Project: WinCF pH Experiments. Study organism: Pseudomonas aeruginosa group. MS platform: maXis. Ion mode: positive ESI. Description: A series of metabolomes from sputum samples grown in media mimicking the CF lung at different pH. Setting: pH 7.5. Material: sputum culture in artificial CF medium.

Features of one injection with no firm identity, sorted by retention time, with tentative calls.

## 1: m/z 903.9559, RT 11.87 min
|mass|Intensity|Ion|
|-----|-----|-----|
|91.051|5||
|131.071|4||
|150.134|4||
|157.118|4||
|161.115|4||
|238.074|4||
|247.246|3||
|305.262|3||
|309.290|4||
|339.290|7||
|347.853|4||
|399.879|3||
|443.488|4||
|452.481|100|C30H62NO+|
|453.482|46||
|454.496|13|C30H64NO+|
|466.520|5||
|466.562|4||
|483.531|4||
|494.560|13||
|495.569|5||
|508.508|5|C33H66NO2+|
|510.552|4||
|552.245|4||
|603.529|7||
|604.548|5||
|836.650|4||
|884.724|4||
Interpretation: Tentative composition C60H123N2O2+. This ion alone may not settle the call.

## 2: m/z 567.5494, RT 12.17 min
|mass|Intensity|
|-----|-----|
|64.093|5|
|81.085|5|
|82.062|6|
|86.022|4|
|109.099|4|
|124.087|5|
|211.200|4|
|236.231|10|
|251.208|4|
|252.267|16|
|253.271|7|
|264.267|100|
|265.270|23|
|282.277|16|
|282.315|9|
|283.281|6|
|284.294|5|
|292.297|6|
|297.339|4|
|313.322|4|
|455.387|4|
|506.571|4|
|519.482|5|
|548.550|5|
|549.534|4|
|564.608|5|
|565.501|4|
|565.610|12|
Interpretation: Ranked ion formulas (unconfirmed): C35H71N2O3+ 0.11.

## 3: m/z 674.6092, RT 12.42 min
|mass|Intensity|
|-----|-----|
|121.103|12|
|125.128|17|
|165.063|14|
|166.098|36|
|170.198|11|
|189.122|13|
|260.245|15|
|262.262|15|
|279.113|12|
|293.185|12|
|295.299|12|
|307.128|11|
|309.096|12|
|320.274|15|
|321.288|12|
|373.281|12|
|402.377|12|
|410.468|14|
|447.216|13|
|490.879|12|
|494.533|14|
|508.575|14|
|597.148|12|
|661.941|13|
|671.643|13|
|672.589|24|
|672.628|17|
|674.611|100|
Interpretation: Tentative composition C43H80NO4+.

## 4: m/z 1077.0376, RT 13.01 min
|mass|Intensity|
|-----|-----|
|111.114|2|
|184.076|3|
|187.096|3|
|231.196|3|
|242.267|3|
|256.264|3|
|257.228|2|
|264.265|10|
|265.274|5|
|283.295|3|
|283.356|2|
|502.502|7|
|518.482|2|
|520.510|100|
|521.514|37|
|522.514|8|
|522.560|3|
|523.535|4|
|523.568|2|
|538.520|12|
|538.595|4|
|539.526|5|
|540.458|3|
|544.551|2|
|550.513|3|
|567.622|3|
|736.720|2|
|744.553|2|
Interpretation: Ion formula C68H135N2O6+; adduct and structure open. What was isolated is the M+1 isotope of that ion.
